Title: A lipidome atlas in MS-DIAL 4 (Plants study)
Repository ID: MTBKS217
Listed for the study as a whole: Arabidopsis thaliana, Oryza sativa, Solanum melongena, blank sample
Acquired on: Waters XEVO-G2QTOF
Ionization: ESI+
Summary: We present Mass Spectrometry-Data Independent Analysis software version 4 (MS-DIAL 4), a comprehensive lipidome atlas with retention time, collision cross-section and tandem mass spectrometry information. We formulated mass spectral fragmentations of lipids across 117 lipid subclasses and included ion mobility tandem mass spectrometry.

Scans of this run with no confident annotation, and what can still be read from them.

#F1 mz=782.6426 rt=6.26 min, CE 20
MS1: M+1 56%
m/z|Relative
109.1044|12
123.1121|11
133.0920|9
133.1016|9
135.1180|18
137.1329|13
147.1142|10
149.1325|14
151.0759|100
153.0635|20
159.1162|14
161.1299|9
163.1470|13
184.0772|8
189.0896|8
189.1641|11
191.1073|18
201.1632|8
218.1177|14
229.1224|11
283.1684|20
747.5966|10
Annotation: Small ions: 149.1325 C11H17+, 137.1329 C10H17+, 133.1016 C10H13+.

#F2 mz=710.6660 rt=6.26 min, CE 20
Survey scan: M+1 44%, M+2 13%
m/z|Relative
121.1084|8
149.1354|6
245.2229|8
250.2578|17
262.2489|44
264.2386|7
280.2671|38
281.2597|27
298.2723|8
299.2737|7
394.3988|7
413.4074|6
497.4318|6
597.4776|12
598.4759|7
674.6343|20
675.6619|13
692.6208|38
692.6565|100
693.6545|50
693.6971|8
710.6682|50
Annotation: Probably Cer 44:1;O4, C44H87NO5, as [M+H]+. Some main peaks are unassigned, so the spectrum may be mixed.

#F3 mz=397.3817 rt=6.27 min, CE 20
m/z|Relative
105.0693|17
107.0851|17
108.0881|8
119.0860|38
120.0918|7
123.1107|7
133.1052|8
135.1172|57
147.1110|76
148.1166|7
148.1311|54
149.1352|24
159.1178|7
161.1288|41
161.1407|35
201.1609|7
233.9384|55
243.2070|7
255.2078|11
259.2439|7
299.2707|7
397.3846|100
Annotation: Ion formula C29H49+; adduct and structure open. May be an in-source fragment. Some main peaks are unassigned, so the spectrum may be mixed.
